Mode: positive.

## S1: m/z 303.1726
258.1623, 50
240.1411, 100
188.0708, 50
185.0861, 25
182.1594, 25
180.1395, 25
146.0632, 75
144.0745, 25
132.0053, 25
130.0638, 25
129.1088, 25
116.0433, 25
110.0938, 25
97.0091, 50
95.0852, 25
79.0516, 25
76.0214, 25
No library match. Tentative formulas, best first: C14H27N2O3S+ 0.14. Elutes at 3.4 min.

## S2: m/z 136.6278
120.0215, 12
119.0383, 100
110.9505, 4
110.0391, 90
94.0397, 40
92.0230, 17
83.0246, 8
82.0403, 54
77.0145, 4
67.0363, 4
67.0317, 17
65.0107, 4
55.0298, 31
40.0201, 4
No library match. No confident formula. The spectrum may be mixed. Elutes at 3.5 min.

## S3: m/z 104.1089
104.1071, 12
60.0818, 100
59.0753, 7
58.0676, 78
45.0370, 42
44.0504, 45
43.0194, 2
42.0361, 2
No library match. No confident formula. Neutral losses: C2H6O to 58.0676. Small ions: 60.0818 C3H10N+, 44.0504 C2H6N+. Elutes at 3.5 min.

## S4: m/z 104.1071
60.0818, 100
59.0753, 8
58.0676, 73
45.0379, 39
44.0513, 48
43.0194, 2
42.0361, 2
Composition C5H14NO+; not identified further. Another ion of the same compound would help confirm this. Some main peaks are unassigned, so the spectrum may be mixed. Elutes at 3.5 min.

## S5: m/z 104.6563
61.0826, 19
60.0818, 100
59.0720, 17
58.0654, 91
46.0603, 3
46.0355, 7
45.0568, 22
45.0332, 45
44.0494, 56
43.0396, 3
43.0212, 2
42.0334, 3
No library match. No confident formula. Elutes at 3.5 min.

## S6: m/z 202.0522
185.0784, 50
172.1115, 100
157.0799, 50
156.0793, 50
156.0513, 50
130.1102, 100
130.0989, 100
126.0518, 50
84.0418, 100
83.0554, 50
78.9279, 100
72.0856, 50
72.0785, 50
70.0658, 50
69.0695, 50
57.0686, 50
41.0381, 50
Composition C8H12NO3S+; not identified further. Another ion of the same compound would help confirm this. Some main peaks are unassigned, so the spectrum may be mixed. Elutes at 3.5 min.

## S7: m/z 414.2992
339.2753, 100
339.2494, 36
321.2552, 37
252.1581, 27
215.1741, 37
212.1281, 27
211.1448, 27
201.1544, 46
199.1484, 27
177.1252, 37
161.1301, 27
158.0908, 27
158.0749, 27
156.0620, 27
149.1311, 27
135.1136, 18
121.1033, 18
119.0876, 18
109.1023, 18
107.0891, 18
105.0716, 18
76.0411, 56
Best ion formula, uncertain: C26H40NO3+. Some main peaks are unassigned, so the spectrum may be mixed. Elutes at 3.6 min.

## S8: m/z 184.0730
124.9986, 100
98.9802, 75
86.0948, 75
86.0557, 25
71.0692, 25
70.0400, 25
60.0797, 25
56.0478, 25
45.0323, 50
Composition C5H15NO4P+; not identified further. A better scan would help confirm this. Elutes at 3.6 min.

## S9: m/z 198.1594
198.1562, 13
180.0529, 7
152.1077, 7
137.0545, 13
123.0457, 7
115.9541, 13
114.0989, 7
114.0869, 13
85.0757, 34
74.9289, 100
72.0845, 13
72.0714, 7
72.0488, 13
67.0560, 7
Best ion formula, uncertain: C10H20N3O+. This spectrum alone may not be enough to confirm it. Some main peaks are unassigned, so the spectrum may be mixed. Elutes at 3.6 min.

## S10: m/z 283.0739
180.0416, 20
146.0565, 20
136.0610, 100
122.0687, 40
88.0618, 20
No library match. Tentative formulas, best first: C12H15N2O4S+ 0.50. Elutes at 3.6 min.

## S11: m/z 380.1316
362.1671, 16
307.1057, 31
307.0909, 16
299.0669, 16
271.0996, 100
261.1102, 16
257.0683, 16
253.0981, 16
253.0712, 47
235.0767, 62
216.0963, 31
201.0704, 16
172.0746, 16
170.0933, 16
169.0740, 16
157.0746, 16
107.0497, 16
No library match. No confident formula. Elutes at 3.7 min.

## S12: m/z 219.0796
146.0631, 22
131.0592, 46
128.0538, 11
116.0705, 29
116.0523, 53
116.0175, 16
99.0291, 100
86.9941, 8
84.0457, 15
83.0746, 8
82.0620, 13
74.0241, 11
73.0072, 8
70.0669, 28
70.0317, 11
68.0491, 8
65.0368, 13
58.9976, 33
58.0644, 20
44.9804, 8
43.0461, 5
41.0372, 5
Likely formula C8H14N2O3S ([M+H]+, ion C8H15N2O3S+). Class: Carboxylic acids and derivatives. Elutes at 3.7 min.
Fragment ions: 41.0372 C3H5+; 44.9804 CHS+; 58.0644 C3H8N+; 68.0491 C4H6N+; 74.0241 C2H4NO2+; 84.0457 C4H6NO+; 116.0175 C4H6NOS+; 116.0523 C5H10NS+; 116.0705 C5H10NO2+; 128.0538 C6H10NS+ (loss of C2H5NO3); 131.0592 C8H7N2+ (loss of H8O3S); 146.0631 C6H12NOS+ (loss of C2H3NO2)
Structure candidates for C8H14N2O3S [M+H]+, most likely first: 11% CC1(C)NC(C(=O)NCC(=O)O)CS1 (in silico); 6% CCC1NC(C(=O)NCC(=O)O)CS1 (in silico); 3% C=CCSCC(N)C(=O)NCC(=O)O (in silico); 80% other

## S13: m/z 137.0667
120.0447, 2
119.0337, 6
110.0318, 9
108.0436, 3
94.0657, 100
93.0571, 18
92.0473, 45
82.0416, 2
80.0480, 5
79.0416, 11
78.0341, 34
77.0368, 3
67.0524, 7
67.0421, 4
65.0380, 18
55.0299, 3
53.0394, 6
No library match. No confident formula. Elutes at 3.7 min.

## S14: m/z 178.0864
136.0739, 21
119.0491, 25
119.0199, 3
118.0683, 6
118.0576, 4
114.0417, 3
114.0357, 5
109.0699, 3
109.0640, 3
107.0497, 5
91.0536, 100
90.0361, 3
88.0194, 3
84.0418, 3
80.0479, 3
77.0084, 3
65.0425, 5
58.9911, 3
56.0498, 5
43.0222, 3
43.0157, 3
Composition C10H12NO2+; not identified further. A better scan would help confirm this. Elutes at 3.7 min.
Fragment ions: 56.0498 C3H6N+; 91.0536 C7H7+ (loss of C3H5NO2); 107.0497 C7H7O+ (loss of C3H5NO); 119.0491 C8H7O+ (loss of C2H5NO)

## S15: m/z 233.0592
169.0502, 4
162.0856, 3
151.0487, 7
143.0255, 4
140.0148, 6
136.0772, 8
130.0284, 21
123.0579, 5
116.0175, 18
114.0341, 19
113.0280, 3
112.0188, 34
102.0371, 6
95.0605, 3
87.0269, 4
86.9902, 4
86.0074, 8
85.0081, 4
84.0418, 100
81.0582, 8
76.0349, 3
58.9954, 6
Composition C8H13N2O4S+; not identified further. Elutes at 3.7 min.

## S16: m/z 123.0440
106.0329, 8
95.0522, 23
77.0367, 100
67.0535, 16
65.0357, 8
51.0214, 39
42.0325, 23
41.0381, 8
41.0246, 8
Composition C7H7O2+; not identified further. Possibly formed in the source. Elutes at 3.7 min.

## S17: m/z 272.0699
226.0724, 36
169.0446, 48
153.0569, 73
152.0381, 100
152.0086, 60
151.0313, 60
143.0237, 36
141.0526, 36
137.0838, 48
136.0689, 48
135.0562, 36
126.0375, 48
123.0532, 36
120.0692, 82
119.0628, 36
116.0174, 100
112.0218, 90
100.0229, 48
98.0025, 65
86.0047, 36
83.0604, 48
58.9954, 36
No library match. Tentative formulas, best first: C10H14N3O4S+ 0.49. Small ions: 83.0604 C4H7N2+. Elutes at 3.7 min.

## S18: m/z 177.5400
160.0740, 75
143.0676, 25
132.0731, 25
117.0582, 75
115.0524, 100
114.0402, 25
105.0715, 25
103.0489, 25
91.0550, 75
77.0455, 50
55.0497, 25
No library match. No confident formula. The spectrum may be mixed. Elutes at 3.8 min.

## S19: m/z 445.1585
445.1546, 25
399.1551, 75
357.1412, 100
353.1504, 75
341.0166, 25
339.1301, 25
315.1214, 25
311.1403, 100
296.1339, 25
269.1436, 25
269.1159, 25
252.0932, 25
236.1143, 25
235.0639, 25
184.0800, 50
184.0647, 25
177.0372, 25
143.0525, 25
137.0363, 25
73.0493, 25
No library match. Tentative formulas, best first: C26H25N2O3S+ 0.15. Neutral losses: CH2O2 to 399.1551. The spectrum may be mixed. Elutes at 3.8 min.

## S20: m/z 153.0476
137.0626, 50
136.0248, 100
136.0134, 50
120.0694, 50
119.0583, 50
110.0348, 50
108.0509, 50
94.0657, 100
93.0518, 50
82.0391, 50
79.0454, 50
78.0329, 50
[M+H]+ of C7H8N2S; best candidate, uncertain: 1-Phenyl-2-thiourea, NC(=S)Nc1ccccc1. Elutes at 3.8 min.

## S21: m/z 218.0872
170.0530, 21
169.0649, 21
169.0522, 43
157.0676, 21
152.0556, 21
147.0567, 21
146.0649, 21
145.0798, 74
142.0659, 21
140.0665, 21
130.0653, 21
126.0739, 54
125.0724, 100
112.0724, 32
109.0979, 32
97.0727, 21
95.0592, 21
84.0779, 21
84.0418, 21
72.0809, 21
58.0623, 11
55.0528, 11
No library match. No confident formula. Small ions: 142.0659 C10H8N+, 55.0528 C4H7+. The spectrum may be mixed. Elutes at 3.8 min.

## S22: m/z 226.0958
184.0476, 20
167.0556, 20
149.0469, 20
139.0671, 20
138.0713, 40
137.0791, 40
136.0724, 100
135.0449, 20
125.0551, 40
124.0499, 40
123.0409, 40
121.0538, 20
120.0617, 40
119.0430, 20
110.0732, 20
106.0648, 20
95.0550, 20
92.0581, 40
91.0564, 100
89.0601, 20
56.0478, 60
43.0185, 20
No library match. No confident formula. Small ions: 106.0648 C7H8N+, 89.0601 C4H9O2+, 43.0185 C2H3O+. Elutes at 3.8 min.

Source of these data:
Organism: Homo sapiens
Instrument: ABI Sciex 6600 TripleTOF
Genotype: circLARP2 knockout
Strain: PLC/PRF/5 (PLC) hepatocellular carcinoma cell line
Material: Cultured cells
This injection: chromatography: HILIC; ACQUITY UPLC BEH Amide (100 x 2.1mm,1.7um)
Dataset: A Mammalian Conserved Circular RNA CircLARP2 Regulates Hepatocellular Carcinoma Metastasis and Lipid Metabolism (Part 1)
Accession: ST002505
